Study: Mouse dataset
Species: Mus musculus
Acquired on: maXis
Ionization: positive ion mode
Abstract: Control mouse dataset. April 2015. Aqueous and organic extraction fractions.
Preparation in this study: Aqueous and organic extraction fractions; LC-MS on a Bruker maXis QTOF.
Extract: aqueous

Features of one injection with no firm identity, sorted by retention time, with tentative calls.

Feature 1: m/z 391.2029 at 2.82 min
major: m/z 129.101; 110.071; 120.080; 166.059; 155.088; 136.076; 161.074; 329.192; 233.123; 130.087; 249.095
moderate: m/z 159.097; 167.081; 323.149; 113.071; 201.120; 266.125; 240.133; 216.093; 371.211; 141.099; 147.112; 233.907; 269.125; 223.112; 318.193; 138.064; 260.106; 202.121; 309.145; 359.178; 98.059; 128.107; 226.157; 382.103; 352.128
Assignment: Neutral losses: CH4O to 359.178. Small ions: 147.112 C6H15N2O2+, 136.076 C8H10NO+, 130.087 C6H12NO2+, 113.071 C5H9N2O+. Commonly read as 136.076 (tyrosine immonium), though other structures fit. No formula scored well. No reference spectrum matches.

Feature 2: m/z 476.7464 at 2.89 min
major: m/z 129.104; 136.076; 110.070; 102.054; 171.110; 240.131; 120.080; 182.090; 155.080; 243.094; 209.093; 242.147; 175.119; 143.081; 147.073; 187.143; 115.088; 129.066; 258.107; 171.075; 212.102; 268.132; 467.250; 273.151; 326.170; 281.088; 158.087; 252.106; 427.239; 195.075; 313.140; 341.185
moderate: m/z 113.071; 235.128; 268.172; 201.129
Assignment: Small ions: 136.076 C8H10NO+, 115.088 C5H11N2O+, 113.071 C5H9N2O+, 102.054 C4H8NO2+. Commonly read as 136.076 (tyrosine immonium), though other structures fit. No formula scored well. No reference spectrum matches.

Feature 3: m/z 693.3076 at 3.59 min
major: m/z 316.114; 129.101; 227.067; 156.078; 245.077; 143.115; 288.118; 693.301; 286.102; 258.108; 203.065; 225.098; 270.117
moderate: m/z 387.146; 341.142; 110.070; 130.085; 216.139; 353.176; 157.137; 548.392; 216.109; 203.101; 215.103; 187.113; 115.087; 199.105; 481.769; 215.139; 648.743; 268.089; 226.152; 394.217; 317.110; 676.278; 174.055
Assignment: Neutral losses: NH3 to 676.278. Small ions: 115.087 C5H11N2O+. Tentative formulas, best first: C31H45N6O12+ 0.09. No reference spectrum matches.

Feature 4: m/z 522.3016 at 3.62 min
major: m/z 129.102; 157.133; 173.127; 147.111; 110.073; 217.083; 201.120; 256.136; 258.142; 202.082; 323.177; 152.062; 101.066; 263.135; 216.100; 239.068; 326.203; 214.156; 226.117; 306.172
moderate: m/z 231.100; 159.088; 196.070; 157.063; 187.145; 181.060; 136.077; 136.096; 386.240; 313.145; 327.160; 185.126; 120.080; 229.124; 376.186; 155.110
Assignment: Small ions: 136.096 C5H14NO3+, 136.077 C8H10NO+. Commonly read as 136.077 (tyrosine immonium), though other structures fit. No formula scored well. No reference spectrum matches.

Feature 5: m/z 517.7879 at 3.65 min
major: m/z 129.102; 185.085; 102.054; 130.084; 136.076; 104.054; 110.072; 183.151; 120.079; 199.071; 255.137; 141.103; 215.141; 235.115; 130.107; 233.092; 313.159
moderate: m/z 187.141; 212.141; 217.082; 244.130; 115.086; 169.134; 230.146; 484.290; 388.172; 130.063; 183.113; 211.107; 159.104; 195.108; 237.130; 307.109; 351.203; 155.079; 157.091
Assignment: Small ions: 169.134 C9H17N2O+, 115.086 C5H11N2O+, 102.054 C4H8NO2+. No formula scored well. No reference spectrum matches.

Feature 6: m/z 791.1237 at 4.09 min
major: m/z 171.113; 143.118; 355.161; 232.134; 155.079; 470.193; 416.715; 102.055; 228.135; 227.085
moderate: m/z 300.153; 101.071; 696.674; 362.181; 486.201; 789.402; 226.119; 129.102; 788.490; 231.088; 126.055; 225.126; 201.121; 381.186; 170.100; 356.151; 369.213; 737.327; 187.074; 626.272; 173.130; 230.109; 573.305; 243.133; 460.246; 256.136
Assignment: Small ions: 102.055 C4H8NO2+, 101.071 C4H9N2O+. No formula scored well. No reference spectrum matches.

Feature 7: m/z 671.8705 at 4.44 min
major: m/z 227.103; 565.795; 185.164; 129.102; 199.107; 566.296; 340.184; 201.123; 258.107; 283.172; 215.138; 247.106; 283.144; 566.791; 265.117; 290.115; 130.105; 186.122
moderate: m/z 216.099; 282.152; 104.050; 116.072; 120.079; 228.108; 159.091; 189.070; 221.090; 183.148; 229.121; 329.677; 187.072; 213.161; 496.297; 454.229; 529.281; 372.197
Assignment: Small ions: 159.091 C10H11N2+, 104.050 C7H6N+. Commonly read as 159.091 (tryptophan immonium), though other structures fit. No formula scored well. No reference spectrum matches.

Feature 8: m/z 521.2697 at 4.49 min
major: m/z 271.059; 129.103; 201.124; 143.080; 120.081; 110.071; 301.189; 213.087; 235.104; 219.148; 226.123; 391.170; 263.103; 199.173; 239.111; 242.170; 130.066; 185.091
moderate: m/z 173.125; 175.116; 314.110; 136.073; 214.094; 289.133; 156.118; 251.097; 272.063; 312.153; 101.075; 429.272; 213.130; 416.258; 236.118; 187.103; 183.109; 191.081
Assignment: Small ions: 130.066 C9H8N+, 120.081 C8H10N+. Commonly read as 130.066 (indole methylene), 120.081 (phenylalanine immonium), though other structures fit. No formula scored well. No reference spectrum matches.

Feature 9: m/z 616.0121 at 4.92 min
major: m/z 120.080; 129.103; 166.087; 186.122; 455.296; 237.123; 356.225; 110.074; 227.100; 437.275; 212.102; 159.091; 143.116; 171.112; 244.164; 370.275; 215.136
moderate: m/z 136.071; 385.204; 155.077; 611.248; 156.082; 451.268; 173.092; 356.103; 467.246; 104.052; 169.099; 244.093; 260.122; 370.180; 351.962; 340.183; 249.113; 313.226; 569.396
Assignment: Small ions: 120.080 C8H10N+. Commonly read as 120.080 (phenylalanine immonium), though other structures fit. No formula scored well. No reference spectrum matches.

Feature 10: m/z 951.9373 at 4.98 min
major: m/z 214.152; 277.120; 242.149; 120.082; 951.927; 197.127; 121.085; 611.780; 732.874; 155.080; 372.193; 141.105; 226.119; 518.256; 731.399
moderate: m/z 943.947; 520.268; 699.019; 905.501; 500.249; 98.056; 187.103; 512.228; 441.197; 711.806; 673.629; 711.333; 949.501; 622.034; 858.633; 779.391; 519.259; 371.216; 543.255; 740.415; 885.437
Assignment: Small ions: 121.085 C5H13O3+, 120.082 C8H10N+. Commonly read as 120.082 (phenylalanine immonium), though other structures fit. No formula scored well. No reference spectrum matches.

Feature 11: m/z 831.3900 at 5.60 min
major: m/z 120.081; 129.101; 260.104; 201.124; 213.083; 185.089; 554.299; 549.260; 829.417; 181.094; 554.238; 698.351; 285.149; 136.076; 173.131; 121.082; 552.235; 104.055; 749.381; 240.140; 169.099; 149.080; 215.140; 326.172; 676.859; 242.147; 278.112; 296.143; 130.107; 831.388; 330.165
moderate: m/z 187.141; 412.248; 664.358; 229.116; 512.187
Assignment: Small ions: 136.076 C8H10NO+, 120.081 C8H10N+. Commonly read as 136.076 (tyrosine immonium), 120.081 (phenylalanine immonium), though other structures fit. No formula scored well. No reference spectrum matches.

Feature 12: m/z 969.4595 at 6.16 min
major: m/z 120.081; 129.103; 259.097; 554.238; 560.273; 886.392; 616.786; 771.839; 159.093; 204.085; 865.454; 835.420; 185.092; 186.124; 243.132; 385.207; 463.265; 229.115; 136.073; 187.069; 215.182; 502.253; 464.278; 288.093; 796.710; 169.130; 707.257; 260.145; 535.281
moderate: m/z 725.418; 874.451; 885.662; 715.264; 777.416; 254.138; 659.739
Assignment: Small ions: 120.081 C8H10N+. Commonly read as 120.081 (phenylalanine immonium), though other structures fit. No formula scored well. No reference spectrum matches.

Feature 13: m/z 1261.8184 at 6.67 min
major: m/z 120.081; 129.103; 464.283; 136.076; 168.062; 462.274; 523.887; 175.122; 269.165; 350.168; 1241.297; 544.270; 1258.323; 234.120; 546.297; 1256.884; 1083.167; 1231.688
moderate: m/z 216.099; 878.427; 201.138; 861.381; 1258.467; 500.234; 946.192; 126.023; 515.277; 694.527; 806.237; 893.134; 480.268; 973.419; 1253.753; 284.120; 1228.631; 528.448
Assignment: Small ions: 136.076 C8H10NO+, 120.081 C8H10N+. Commonly read as 136.076 (tyrosine immonium), 120.081 (phenylalanine immonium), though other structures fit. No formula scored well. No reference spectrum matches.

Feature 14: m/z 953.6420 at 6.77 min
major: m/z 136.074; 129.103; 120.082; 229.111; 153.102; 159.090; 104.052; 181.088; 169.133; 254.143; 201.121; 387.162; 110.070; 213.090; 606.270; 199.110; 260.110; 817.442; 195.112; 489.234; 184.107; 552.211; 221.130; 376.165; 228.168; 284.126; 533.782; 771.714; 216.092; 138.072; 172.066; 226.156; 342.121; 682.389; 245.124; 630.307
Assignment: Small ions: 120.082 C8H10N+. Commonly read as 120.082 (phenylalanine immonium), though other structures fit. No formula scored well. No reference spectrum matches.

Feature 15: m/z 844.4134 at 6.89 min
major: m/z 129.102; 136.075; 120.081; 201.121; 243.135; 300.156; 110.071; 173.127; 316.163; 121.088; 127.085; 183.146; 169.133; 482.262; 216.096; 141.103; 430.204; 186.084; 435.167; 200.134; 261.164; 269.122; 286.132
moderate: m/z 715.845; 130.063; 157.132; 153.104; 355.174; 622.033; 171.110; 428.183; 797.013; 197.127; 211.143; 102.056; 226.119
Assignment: Small ions: 141.103 C7H13N2O+, 120.081 C8H10N+, 102.056 C4H8NO2+. Commonly read as 120.081 (phenylalanine immonium), though other structures fit. No formula scored well. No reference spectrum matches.

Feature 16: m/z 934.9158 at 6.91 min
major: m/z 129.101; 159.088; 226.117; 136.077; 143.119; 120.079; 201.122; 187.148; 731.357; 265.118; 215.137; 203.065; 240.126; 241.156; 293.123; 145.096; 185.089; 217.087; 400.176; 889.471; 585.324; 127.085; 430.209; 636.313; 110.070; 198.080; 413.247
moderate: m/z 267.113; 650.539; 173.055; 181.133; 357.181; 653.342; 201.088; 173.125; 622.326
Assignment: Small ions: 173.055 C6H9N2O4+, 145.096 C6H13N2O2+, 143.119 C7H15N2O+, 136.077 C8H10NO+. Commonly read as 136.077 (tyrosine immonium), though other structures fit. No formula scored well. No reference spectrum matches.
